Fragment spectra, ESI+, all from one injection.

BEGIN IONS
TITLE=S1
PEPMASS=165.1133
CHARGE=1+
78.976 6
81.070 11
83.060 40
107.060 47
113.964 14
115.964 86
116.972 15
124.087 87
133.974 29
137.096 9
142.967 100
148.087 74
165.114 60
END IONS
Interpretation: Ion formula probably C8H13N4+. (p = 0.80). tR 468 s.
Peaks: m/z 165.114 precursor; m/z 148.087 C8H10N3+ (loss of NH3); m/z 124.087 C6H10N3+ (loss of C2H3N); m/z 107.060 C6H7N2+ (loss of C2H6N2); m/z 83.060 C4H7N2+ (loss of C4H6N2); m/z 81.070 C6H9+ (loss of C2H4N4)

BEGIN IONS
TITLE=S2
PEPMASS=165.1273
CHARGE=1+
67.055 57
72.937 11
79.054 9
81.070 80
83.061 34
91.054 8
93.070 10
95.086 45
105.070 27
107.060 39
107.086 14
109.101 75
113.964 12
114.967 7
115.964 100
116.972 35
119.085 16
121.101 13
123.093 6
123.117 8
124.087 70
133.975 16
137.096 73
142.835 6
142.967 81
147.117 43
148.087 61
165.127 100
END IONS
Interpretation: Ion formula probably C11H17O+. Another ion of the same compound would help confirm this. tR 475 s.

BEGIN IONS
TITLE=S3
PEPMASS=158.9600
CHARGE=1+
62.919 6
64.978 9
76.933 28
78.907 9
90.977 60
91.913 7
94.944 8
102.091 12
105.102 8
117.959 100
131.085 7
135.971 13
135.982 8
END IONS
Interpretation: Likely inorganic or metal-containing ion. (p = 0.80). tR 486 s.

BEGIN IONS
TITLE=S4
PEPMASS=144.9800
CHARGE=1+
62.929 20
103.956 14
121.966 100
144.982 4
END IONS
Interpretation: Likely inorganic or metal-containing ion. A better scan would help confirm this. (p = 0.78). tR 464 s.

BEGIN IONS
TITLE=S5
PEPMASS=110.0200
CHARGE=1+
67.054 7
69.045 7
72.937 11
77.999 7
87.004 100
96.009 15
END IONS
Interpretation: Unassigned. tR 481 s.

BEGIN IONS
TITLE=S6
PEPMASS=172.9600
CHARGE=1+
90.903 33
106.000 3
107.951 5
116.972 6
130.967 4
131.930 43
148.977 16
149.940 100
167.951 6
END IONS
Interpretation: Likely inorganic or metal-containing ion. (p = 0.80). tR 469 s.

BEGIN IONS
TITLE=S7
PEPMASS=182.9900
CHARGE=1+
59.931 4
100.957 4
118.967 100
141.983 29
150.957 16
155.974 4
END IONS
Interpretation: Likely inorganic or metal-containing ion. (p = 0.80). tR 464 s.

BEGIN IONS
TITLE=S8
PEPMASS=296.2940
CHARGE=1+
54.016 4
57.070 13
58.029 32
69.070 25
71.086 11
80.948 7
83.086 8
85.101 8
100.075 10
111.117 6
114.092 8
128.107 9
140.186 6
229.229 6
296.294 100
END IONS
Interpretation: A weak lead: FA 18:1 amide of methylamine, C19H37NO, [M+H]+. (p = 0.68). tR 482 s.
Peaks: m/z 296.294 precursor; m/z 128.107 C7H14NO+; m/z 114.092 C6H12NO+; m/z 111.117 C8H15+; m/z 100.075 C5H10NO+; m/z 85.101 C6H13+; m/z 83.086 C6H11+; m/z 71.086 C5H11+; m/z 69.070 C5H9+; m/z 58.029 C2H4NO+; m/z 57.070 C4H9+

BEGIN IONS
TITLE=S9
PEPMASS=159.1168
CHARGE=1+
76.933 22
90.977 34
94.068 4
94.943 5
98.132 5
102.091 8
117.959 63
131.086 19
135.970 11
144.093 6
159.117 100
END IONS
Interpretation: Ion formula C12H15+; adduct and structure open. A better scan would help confirm this. Some main peaks are unassigned, so the spectrum may be mixed. tR 483 s.

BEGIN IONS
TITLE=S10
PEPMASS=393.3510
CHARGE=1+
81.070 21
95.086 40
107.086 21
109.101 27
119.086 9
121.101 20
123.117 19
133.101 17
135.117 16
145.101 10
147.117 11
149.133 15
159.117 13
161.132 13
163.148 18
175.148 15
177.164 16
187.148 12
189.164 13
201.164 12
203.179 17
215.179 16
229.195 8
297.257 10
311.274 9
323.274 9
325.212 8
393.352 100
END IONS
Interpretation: Ion formula probably C29H45+. (p = 0.87). tR 475 s.
Peaks: m/z 393.352 precursor; m/z 323.274 C24H35+ (loss of C5H10); m/z 311.274 C23H35+ (loss of C6H10); m/z 297.257 C22H33+ (loss of C7H12); m/z 229.195 C17H25+; m/z 215.179 C16H23+; m/z 203.179 C15H23+; m/z 201.164 C15H21+; m/z 189.164 C14H21+; m/z 187.148 C14H19+; m/z 177.164 C13H21+; m/z 175.148 C13H19+; m/z 163.148 C12H19+; m/z 161.132 C12H17+; m/z 159.117 C12H15+; m/z 149.133 C11H17+; m/z 147.117 C11H15+; m/z 145.101 C11H13+; m/z 135.117 C10H15+; m/z 133.101 C10H13+; m/z 123.117 C9H15+; m/z 121.101 C9H13+; m/z 119.086 C9H11+; m/z 109.101 C8H13+; m/z 107.086 C8H11+; m/z 95.086 C7H11+; m/z 81.070 C6H9+

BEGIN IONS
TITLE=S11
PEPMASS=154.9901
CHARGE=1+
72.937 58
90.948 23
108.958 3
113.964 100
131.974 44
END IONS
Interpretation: Likely inorganic or metal-containing ion. (p = 0.80). tR 489 s.

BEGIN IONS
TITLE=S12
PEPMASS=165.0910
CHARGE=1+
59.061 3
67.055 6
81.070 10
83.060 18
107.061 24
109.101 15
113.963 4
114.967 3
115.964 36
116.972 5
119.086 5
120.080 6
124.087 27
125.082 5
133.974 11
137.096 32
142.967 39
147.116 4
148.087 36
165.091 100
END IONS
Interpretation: Losses from the precursor: CO to 137.096, CH2O2 to 119.086. Small ions: 148.087 C8H10N3+, 137.096 C9H13O+, 120.080 C8H10N+, 119.086 C9H11+, 109.101 C8H13+, 107.061 C6H7N2+, 81.070 C6H9+, 67.055 C5H7+, 59.061 C2H7N2+. Possible markers: 120.080 (phenylalanine immonium). tR 473 s.

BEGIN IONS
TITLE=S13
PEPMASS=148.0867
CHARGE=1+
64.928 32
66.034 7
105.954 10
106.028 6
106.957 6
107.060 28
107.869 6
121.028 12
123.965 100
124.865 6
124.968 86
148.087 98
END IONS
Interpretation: Ion formula probably C8H10N3+. Some main peaks are unassigned, so the spectrum may be mixed. tR 472 s.

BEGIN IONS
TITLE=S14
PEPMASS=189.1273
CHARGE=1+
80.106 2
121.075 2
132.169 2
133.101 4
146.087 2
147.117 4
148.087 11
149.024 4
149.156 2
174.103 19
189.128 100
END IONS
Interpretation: Ion formula probably C13H17O+. (p = 0.81). tR 467 s.
Peaks: m/z 189.128 precursor; m/z 174.103 C12H14O+•; m/z 147.117 C11H15+ (loss of C2H2O); m/z 133.101 C10H13+ (loss of C3H4O)

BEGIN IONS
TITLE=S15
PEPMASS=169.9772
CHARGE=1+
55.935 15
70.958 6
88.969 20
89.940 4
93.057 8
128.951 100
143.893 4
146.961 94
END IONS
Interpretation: Likely inorganic or metal-containing ion. (p = 0.80). tR 489 s.

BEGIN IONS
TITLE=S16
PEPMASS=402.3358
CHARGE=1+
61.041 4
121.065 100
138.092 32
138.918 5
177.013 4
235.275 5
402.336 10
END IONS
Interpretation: A weak lead: FA 18:1 amide of tyramine, C26H43NO2, [M+H]+. (p = 0.51). tR 483 s.
Peaks: m/z 402.336 precursor; m/z 138.092 C8H12NO+; m/z 121.065 C8H9O+

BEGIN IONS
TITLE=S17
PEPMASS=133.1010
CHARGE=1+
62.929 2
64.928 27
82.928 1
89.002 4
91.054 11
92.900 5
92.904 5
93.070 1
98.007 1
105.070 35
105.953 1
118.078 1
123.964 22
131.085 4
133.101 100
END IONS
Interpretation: Ion formula C10H13+; adduct and structure open. tR 476 s.

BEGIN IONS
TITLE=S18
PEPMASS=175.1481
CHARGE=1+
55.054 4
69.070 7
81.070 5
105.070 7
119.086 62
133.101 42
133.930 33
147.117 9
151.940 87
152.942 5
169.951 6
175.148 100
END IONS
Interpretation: Ion formula C13H19+; adduct and structure open. tR 485 s.

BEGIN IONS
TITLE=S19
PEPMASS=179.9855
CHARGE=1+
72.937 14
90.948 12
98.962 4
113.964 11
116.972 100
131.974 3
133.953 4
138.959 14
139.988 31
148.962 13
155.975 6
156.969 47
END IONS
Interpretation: Likely iron adduct ion: FeC5H6N3O+. (p = 0.97). tR 487 s.

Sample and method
Organism or sample type: Mus musculus
Instrument: Q Exactive
Study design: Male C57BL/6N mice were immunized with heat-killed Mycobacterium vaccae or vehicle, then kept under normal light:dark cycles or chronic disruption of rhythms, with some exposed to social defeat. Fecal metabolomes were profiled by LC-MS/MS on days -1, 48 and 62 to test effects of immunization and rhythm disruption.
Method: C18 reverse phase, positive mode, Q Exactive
Social defeat: SD
Time: day 48
Latitude and longitude as deposited: 40.10 N, 107.25 W
Setting: normal light:dark cycle
Strain: C57BL/6N
Material: feces
Treatment: vehicle (borate-buffered saline)
Project: ONR Primary - Stool
